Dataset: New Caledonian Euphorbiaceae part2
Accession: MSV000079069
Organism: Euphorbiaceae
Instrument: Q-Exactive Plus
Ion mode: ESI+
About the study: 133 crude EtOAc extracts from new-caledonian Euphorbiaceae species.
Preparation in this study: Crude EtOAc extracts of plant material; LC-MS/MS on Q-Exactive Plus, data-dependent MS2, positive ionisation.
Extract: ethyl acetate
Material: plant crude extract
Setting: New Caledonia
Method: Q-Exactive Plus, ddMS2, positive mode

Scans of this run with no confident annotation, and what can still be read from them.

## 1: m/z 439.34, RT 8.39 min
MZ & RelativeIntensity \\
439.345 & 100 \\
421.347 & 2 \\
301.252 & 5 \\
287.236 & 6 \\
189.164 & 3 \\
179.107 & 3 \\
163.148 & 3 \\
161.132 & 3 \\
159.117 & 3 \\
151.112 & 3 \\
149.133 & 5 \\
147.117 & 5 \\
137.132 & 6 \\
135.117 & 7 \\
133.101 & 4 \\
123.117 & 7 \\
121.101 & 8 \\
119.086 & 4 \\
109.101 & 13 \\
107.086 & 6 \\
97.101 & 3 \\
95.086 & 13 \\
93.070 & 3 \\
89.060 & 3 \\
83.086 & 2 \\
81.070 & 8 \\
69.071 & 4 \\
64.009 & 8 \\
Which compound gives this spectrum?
Fragments with one fitting formula: 161.132 C12H17+, 159.117 C12H15+, 151.112 C10H15O+, 149.133 C11H17+, 147.117 C11H15+, 137.132 C10H17+, 123.117 C9H15+, 119.086 C9H11+, 109.101 C8H13+, 107.086 C8H11+, 97.101 C7H13+, 95.086 C7H11+, 93.070 C7H9+, 89.060 C4H9O2+, 83.086 C6H11+, 81.070 C6H9+, 69.071 C5H9+.

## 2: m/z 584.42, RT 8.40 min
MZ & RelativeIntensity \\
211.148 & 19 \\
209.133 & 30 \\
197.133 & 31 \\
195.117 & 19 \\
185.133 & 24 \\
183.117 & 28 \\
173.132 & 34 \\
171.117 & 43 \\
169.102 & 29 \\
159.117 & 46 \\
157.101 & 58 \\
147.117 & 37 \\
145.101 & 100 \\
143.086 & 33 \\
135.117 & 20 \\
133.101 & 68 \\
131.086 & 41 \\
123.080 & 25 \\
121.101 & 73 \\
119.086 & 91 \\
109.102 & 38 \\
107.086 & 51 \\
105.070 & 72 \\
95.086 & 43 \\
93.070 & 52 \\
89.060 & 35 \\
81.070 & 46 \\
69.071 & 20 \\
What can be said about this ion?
Fragments with one fitting formula: 173.132 C13H17+, 171.117 C13H15+, 169.102 C13H13+, 159.117 C12H15+, 157.101 C12H13+, 147.117 C11H15+, 145.101 C11H13+, 143.086 C11H11+, 131.086 C10H11+, 123.080 C8H11O+, 119.086 C9H11+, 109.102 C8H13+, 107.086 C8H11+, 105.070 C8H9+, 95.086 C7H11+, 93.070 C7H9+, 89.060 C4H9O2+, 81.070 C6H9+.

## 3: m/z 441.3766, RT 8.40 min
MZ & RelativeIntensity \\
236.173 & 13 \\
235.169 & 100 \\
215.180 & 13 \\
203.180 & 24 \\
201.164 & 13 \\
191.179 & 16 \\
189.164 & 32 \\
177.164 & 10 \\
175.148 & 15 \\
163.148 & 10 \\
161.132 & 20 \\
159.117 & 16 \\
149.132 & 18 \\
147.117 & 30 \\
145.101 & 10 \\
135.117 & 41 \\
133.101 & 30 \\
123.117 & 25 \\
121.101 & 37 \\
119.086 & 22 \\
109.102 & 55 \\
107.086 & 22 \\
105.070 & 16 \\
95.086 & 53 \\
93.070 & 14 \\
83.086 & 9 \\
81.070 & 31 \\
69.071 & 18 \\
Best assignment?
Fragments with one fitting formula: 163.148 C12H19+, 159.117 C12H15+, 149.132 C11H17+, 147.117 C11H15+, 145.101 C11H13+, 123.117 C9H15+, 119.086 C9H11+, 109.102 C8H13+, 107.086 C8H11+, 105.070 C8H9+, 95.086 C7H11+, 93.070 C7H9+, 83.086 C6H11+, 81.070 C6H9+.

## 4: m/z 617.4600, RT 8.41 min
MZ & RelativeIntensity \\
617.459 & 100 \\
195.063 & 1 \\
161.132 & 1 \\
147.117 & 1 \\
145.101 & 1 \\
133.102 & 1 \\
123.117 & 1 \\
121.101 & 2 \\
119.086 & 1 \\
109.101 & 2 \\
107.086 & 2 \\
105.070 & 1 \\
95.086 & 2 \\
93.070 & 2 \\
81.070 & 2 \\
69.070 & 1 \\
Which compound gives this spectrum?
Fragments with one fitting formula: 161.132 C12H17+, 147.117 C11H15+, 145.101 C11H13+, 123.117 C9H15+, 119.086 C9H11+, 109.101 C8H13+, 107.086 C8H11+, 105.070 C8H9+, 95.086 C7H11+, 93.070 C7H9+, 81.070 C6H9+, 69.070 C5H9+.

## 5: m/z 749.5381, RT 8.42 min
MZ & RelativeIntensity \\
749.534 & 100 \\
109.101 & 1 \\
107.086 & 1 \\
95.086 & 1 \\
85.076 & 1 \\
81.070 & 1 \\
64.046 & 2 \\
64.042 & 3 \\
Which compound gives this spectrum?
Fragments with one fitting formula: 109.101 C8H13+, 107.086 C8H11+, 95.086 C7H11+, 85.076 C4H9N2+, 81.070 C6H9+.

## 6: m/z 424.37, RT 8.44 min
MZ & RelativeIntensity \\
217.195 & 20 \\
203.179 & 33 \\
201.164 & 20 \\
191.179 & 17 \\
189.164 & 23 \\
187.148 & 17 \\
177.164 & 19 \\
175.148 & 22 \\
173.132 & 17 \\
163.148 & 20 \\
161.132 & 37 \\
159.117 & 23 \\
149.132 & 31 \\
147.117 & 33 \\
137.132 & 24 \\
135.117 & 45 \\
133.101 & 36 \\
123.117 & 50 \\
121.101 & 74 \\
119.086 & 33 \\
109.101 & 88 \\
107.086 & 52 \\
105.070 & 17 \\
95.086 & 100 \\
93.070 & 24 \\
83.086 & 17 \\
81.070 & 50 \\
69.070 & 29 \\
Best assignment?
Fragments with one fitting formula: 173.132 C13H17+, 163.148 C12H19+, 161.132 C12H17+, 159.117 C12H15+, 149.132 C11H17+, 147.117 C11H15+, 137.132 C10H17+, 123.117 C9H15+, 119.086 C9H11+, 109.101 C8H13+, 107.086 C8H11+, 105.070 C8H9+, 95.086 C7H11+, 93.070 C7H9+, 83.086 C6H11+, 81.070 C6H9+, 69.070 C5H9+.

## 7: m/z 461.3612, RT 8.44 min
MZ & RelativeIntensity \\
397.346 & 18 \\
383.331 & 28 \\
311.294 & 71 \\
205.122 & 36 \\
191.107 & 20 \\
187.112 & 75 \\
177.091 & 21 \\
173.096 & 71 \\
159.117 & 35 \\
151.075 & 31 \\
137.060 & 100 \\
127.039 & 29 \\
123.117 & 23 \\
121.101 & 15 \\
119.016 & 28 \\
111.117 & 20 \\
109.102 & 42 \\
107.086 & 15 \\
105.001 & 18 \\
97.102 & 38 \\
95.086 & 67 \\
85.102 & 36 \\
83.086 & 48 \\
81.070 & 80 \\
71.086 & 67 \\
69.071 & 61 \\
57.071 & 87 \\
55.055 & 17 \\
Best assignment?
Fragments with one fitting formula: 159.117 C12H15+, 127.039 C6H7O3+, 123.117 C9H15+, 111.117 C8H15+, 109.102 C8H13+, 107.086 C8H11+, 97.102 C7H13+, 95.086 C7H11+, 85.102 C6H13+, 83.086 C6H11+, 81.070 C6H9+, 71.086 C5H11+.

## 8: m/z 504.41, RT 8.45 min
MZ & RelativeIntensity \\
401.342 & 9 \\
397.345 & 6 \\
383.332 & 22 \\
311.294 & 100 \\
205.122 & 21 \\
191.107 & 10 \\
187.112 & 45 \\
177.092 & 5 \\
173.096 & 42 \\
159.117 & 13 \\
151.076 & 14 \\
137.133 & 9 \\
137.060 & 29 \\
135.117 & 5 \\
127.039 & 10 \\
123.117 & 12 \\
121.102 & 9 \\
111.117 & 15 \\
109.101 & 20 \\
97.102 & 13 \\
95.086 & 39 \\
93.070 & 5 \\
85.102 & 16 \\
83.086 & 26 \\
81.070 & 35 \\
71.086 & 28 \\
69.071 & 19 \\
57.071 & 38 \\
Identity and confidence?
Fragments with one fitting formula: 159.117 C12H15+, 151.076 C9H11O2+, 137.133 C10H17+, 127.039 C6H7O3+, 123.117 C9H15+, 111.117 C8H15+, 109.101 C8H13+, 97.102 C7H13+, 95.086 C7H11+, 93.070 C7H9+, 81.070 C6H9+.

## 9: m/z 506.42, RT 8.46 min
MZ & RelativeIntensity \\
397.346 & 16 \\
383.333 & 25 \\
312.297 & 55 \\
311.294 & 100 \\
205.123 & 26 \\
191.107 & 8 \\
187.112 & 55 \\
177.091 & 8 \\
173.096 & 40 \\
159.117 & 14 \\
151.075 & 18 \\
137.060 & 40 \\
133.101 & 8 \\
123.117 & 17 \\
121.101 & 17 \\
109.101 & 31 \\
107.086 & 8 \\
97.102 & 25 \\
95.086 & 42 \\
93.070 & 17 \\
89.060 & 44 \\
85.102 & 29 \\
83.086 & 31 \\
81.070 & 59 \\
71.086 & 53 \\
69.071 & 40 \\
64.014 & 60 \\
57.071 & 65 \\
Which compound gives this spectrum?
Fragments with one fitting formula: 123.117 C9H15+, 109.101 C8H13+, 107.086 C8H11+, 97.102 C7H13+, 95.086 C7H11+, 93.070 C7H9+, 89.060 C4H9O2+, 85.102 C6H13+, 83.086 C6H11+, 81.070 C6H9+, 71.086 C5H11+, 69.071 C5H9+.

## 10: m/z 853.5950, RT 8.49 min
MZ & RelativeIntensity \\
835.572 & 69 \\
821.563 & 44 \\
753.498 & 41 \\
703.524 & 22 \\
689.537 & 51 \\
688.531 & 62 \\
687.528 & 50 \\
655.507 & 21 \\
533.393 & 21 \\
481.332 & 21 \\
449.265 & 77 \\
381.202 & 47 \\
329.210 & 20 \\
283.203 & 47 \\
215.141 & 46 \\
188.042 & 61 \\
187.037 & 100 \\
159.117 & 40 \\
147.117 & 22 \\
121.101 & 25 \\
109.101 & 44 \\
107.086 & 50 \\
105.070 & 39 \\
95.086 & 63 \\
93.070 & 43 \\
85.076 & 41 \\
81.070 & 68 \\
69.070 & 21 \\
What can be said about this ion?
Fragments with one fitting formula: 159.117 C12H15+, 147.117 C11H15+, 109.101 C8H13+, 107.086 C8H11+, 105.070 C8H9+, 95.086 C7H11+, 93.070 C7H9+, 85.076 C4H9N2+, 81.070 C6H9+, 69.070 C5H9+.

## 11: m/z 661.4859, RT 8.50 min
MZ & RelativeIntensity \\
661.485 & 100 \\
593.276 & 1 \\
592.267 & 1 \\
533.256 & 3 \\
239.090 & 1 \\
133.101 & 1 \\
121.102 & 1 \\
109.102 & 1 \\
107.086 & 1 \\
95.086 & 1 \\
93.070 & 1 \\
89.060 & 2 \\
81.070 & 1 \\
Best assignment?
Fragments with one fitting formula: 109.102 C8H13+, 107.086 C8H11+, 95.086 C7H11+, 93.070 C7H9+, 89.060 C4H9O2+, 81.070 C6H9+.

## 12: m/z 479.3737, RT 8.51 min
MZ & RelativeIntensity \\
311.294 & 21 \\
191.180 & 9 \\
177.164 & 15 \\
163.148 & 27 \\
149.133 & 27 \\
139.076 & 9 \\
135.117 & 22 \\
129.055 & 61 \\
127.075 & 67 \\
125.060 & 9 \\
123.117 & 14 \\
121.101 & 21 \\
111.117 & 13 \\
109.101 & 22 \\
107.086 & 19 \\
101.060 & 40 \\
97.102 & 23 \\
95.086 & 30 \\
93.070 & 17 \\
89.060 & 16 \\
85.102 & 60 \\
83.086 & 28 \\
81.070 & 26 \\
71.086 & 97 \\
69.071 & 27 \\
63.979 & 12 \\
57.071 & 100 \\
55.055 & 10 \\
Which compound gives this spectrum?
Fragments with one fitting formula: 163.148 C12H19+, 149.133 C11H17+, 139.076 C8H11O2+, 129.055 C6H9O3+, 127.075 C7H11O2+, 125.060 C7H9O2+, 123.117 C9H15+, 111.117 C8H15+, 109.101 C8H13+, 107.086 C8H11+, 101.060 C5H9O2+, 97.102 C7H13+, 95.086 C7H11+, 93.070 C7H9+, 89.060 C4H9O2+, 85.102 C6H13+, 83.086 C6H11+, 81.070 C6H9+, 71.086 C5H11+.

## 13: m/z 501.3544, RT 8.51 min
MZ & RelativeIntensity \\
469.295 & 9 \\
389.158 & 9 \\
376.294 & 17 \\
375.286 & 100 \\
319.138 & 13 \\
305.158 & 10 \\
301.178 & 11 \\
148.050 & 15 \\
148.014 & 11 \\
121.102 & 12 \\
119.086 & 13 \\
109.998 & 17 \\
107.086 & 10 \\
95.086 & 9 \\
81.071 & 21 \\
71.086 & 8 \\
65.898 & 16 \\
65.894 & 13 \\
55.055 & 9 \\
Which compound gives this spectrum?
Fragments with one fitting formula: 119.086 C9H11+, 107.086 C8H11+, 95.086 C7H11+.

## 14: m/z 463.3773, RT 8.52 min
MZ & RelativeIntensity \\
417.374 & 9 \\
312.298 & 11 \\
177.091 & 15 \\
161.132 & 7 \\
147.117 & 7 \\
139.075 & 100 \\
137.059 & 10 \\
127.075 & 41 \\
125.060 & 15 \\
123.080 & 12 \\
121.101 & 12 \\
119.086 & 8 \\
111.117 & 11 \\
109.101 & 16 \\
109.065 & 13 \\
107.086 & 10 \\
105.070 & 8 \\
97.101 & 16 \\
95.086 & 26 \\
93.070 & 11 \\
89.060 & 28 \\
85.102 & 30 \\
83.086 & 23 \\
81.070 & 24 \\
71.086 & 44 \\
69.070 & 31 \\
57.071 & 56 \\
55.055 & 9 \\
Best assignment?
Fragments with one fitting formula: 147.117 C11H15+, 127.075 C7H11O2+, 125.060 C7H9O2+, 123.080 C8H11O+, 119.086 C9H11+, 111.117 C8H15+, 109.101 C8H13+, 109.065 C7H9O+, 107.086 C8H11+, 105.070 C8H9+, 97.101 C7H13+, 95.086 C7H11+, 93.070 C7H9+, 89.060 C4H9O2+, 85.102 C6H13+, 83.086 C6H11+, 81.070 C6H9+, 71.086 C5H11+, 69.070 C5H9+.

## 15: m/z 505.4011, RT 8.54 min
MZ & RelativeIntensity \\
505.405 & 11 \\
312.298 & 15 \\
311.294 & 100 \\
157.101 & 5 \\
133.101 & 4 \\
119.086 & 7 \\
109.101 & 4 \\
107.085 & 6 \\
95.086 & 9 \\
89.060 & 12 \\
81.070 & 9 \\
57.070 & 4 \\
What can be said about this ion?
Fragments with one fitting formula: 119.086 C9H11+, 107.085 C8H11+, 95.086 C7H11+, 89.060 C4H9O2+, 81.070 C6H9+.

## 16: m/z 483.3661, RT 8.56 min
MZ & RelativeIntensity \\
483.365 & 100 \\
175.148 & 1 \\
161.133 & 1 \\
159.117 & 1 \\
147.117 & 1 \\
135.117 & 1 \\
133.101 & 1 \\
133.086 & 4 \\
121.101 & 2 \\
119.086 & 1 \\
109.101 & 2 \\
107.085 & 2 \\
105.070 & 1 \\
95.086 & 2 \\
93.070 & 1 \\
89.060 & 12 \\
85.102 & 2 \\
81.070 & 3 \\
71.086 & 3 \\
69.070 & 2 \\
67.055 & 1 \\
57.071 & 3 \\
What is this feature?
Fragments with one fitting formula: 109.101 C8H13+, 107.085 C8H11+, 95.086 C7H11+, 93.070 C7H9+, 89.060 C4H9O2+, 85.102 C6H13+, 81.070 C6H9+, 71.086 C5H11+, 69.070 C5H9+.

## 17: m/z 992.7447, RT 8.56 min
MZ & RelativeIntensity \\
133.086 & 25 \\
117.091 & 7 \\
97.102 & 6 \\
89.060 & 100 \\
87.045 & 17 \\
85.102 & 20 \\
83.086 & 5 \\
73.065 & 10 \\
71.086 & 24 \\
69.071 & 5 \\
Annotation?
Fragments with one fitting formula: 117.091 C6H13O2+, 97.102 C7H13+, 89.060 C4H9O2+, 87.045 C4H7O2+, 85.102 C6H13+, 83.086 C6H11+, 73.065 C4H9O+.

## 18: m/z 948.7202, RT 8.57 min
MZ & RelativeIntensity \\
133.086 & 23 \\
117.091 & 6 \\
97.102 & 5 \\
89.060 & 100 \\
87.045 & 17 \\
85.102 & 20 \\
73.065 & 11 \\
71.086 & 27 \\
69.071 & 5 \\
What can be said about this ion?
Fragments with one fitting formula: 117.091 C6H13O2+, 89.060 C4H9O2+, 87.045 C4H7O2+, 85.102 C6H13+, 73.065 C4H9O+, 71.086 C5H11+.

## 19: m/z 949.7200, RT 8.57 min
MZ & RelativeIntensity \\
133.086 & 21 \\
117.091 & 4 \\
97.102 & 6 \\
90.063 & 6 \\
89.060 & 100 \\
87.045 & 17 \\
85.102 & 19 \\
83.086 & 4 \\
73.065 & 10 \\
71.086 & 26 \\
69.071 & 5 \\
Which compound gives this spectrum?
Likely formula C48H98O16 ([M+NH4]+, ion C48H102NO16+). What was isolated is the M+1 isotope of that ion. Estimated probability 0.79.
